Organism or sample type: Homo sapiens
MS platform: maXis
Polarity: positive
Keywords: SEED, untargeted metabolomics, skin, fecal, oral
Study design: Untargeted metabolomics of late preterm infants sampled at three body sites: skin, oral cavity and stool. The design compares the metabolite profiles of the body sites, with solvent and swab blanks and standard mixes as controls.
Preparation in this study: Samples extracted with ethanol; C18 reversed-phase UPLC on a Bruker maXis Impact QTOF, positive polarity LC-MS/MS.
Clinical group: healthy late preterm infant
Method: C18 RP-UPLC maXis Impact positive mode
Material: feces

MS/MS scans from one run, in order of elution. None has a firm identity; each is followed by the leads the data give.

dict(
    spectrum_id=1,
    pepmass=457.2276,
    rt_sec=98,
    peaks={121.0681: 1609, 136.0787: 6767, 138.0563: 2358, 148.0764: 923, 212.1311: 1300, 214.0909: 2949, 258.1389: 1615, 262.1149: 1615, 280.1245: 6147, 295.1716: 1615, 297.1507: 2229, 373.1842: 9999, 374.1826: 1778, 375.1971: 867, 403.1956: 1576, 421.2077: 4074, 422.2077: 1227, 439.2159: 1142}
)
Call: Losses from the precursor: H2O to 439.2159, 2 H2O to 421.2077, 3 H2O to 403.1956, C6H10O5 to 295.1716. Tentative formulas, best first: C24H33N4O3S+ (96% of fragment height).

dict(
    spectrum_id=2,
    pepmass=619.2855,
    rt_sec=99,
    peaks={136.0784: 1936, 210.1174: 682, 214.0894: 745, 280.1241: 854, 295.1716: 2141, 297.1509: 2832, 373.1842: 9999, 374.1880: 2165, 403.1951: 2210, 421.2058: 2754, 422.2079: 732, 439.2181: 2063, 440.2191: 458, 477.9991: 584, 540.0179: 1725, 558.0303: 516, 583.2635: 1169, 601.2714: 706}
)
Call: Losses from the precursor: 2 H2O to 583.2635, C6H12O6 to 439.2181.

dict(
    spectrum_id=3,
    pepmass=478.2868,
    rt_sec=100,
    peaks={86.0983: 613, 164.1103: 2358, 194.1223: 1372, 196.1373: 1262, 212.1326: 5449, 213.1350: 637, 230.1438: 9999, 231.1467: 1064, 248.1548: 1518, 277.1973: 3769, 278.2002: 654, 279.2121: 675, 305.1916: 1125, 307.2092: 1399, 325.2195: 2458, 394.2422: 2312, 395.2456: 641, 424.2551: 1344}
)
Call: Losses from the precursor: 3 H2O to 424.2551. Small ions: 86.0983 C5H12N+.

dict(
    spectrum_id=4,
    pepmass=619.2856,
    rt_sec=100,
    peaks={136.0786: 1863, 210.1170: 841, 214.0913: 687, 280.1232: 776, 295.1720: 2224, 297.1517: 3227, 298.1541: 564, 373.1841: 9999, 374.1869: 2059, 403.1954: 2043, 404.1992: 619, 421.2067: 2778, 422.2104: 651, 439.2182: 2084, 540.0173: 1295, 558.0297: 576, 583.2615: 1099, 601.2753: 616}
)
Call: Losses from the precursor: 2 H2O to 583.2615, C6H12O6 to 439.2182. Tentative formulas, best first: C31H43N2O11+ (83% of fragment height).

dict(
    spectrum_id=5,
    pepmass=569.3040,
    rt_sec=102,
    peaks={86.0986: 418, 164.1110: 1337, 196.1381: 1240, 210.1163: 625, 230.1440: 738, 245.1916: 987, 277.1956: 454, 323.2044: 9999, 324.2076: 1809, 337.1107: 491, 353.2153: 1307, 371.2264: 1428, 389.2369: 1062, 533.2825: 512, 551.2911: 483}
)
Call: Losses from the precursor: C6H12O6 to 389.2369. Tentative formulas, best first: C25H50N2O8PS+ (97% of fragment height).

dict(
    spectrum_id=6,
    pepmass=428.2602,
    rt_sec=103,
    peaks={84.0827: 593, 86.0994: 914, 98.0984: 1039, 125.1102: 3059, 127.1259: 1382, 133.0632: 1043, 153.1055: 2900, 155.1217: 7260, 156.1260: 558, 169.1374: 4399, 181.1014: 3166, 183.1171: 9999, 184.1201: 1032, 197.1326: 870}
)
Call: Small ions: 98.0984 C6H12N+, 84.0827 C5H10N+.

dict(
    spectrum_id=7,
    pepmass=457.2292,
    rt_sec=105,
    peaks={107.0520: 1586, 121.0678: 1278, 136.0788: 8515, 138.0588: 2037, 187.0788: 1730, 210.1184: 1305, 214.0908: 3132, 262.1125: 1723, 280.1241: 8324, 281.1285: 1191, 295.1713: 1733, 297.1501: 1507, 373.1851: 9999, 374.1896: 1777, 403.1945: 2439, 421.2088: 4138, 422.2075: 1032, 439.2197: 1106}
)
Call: Losses from the precursor: H2O to 439.2197, 2 H2O to 421.2088, 3 H2O to 403.1945. Tentative formulas, best first: C24H33N4O3S+ (97% of fragment height).

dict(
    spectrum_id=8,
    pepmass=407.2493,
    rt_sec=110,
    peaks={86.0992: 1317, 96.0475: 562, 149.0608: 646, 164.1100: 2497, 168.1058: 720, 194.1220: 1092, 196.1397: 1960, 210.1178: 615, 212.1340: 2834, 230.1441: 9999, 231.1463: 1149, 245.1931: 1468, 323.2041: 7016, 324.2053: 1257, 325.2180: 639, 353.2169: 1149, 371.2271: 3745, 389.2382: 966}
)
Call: Losses from the precursor: 2 H2O to 371.2271, 3 H2O to 353.2169, C6H10O5 to 245.1931.

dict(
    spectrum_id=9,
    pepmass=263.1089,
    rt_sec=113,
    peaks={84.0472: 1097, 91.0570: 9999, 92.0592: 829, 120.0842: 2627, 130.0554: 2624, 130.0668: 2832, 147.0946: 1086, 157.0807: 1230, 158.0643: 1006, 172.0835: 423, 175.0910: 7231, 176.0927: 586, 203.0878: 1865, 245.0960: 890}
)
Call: Losses from the precursor: C2H4O2 to 203.0878. Tentative formulas, best first: C10H19N2O4S+ (82% of fragment height).

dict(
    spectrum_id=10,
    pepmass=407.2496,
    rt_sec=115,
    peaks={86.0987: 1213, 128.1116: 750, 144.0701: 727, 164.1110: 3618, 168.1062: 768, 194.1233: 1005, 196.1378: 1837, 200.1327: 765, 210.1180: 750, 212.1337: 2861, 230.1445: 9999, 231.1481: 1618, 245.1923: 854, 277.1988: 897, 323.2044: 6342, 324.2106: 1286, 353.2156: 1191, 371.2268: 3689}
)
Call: Losses from the precursor: 2 H2O to 371.2268, 3 H2O to 353.2156.

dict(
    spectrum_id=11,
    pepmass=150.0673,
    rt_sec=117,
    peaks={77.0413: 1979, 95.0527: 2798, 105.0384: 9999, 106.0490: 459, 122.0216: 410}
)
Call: Likely formula C7H7N3O ([M+H]+, ion C7H8N3O+). Much of the strong signal is not assigned to this ion.

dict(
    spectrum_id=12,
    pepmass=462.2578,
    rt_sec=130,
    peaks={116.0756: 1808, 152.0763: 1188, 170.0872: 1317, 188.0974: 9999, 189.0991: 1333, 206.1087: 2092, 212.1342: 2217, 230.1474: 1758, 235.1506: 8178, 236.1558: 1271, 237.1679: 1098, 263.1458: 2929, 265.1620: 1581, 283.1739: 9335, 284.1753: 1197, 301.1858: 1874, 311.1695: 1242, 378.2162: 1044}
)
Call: Ion formula probably C19H36N5O8+. Another ion of the same compound would help confirm this. (p = 0.54).
Peak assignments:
- 212.1342 C5H18N5O4+
- 237.1679 C11H25O5+
- 265.1620 C12H25O6+ loss of C7H11N5O2
- 301.1858 C13H25N4O4+ loss of C6H11NO4

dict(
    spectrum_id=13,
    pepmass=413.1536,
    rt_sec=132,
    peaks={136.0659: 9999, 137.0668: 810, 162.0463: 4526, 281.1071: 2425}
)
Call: Likely metal adduct ion. (p = 0.58)

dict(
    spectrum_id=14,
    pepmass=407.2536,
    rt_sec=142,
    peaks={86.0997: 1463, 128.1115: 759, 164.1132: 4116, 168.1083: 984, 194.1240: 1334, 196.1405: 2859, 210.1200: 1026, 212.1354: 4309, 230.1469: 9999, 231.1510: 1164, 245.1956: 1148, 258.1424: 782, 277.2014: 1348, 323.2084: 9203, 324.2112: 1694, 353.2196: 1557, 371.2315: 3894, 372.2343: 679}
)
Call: Losses from the precursor: 2 H2O to 371.2315, 3 H2O to 353.2196.

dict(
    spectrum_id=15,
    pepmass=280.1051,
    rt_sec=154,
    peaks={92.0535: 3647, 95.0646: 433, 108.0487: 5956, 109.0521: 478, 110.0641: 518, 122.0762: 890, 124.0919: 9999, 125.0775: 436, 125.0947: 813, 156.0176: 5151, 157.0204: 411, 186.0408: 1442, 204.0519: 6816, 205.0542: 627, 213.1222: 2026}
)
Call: Tentative formulas, best first: C14H13F3N3+ (70% of fragment height).

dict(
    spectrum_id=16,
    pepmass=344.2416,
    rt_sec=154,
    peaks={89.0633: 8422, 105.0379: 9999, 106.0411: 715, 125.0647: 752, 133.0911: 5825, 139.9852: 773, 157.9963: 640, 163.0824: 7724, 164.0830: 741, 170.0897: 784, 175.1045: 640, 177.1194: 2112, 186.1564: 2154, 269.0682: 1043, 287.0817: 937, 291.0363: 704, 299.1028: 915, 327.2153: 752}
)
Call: Ion formula probably C18H34NO5+. This spectrum alone may not be enough to confirm it. Much of the strong signal is not assigned to this ion.

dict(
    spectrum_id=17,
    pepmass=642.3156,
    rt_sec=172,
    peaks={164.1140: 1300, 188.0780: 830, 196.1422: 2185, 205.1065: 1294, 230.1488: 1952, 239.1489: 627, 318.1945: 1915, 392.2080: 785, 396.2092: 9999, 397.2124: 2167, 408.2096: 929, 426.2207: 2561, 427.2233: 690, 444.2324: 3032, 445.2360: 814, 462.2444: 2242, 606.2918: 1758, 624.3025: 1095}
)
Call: Losses from the precursor: H2O to 624.3025, 2 H2O to 606.2918.

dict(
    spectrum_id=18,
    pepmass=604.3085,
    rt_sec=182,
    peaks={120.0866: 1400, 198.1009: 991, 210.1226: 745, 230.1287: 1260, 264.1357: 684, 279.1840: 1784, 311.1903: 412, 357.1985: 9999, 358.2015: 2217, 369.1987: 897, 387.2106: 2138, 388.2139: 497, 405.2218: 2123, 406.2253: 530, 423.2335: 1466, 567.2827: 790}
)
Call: Ion formula probably C26H46N5O9S+. Another ion of the same compound would help confirm this. (p = 0.60).
Peak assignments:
- 210.1226 C10H16N3O2+
- 230.1287 C13H16N3O+

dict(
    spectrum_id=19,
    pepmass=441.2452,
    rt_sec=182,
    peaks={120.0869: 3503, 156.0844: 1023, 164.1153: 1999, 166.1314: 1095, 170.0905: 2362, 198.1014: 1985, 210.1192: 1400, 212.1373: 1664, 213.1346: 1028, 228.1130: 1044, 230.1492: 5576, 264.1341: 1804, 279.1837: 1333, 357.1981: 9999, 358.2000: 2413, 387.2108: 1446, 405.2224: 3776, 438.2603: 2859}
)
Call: Losses from the precursor: 2 H2O to 405.2224, 3 H2O to 387.2108.

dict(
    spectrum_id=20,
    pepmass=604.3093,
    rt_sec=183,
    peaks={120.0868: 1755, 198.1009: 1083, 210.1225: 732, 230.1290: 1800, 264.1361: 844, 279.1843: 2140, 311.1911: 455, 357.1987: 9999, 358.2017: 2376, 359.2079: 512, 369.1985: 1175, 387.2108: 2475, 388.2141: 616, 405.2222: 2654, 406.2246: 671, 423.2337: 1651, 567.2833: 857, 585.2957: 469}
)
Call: Ion formula probably C26H46N5O9S+. Another ion of the same compound would help confirm this. (p = 0.65).
Peak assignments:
- 230.1290 C13H16N3O+

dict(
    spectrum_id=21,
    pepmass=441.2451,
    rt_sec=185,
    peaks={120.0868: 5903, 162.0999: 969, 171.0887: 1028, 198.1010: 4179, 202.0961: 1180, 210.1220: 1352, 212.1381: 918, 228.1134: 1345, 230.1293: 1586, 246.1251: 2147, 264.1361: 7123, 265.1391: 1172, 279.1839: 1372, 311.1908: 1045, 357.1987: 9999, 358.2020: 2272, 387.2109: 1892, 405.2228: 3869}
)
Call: Losses from the precursor: 2 H2O to 405.2228, 3 H2O to 387.2109.

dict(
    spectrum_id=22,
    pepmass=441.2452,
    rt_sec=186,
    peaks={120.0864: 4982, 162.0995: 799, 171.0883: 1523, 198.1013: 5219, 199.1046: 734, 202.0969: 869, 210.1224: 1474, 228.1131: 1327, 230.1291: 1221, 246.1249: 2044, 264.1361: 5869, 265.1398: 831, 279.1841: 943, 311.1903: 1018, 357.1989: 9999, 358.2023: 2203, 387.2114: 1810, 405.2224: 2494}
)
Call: Losses from the precursor: 2 H2O to 405.2224, 3 H2O to 387.2114.

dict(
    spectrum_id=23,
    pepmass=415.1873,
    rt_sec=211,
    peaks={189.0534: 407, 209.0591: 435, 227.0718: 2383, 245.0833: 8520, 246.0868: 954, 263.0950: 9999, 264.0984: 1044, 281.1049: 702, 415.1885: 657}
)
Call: Tentative formulas, best first: C22H27N2O6+ (97% of fragment height).

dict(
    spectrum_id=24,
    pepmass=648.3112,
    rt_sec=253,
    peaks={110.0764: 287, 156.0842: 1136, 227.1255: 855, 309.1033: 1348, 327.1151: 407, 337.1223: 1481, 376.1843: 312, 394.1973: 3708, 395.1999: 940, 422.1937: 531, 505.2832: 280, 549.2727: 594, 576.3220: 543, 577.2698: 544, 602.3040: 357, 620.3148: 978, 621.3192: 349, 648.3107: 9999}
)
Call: Losses from the precursor: CO to 620.3148. Tentative formulas, best first: C36H46N3O6S+ (93% of fragment height).

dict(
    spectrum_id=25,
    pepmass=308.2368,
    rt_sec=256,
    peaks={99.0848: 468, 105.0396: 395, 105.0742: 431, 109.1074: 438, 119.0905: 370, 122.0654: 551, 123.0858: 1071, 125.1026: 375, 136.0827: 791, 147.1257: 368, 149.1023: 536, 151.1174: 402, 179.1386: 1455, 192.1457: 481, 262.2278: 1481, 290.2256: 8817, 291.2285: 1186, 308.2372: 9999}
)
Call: Losses from the precursor: H2O to 290.2256. Tentative formulas, best first: C17H30N3O2+ (37% of fragment height).
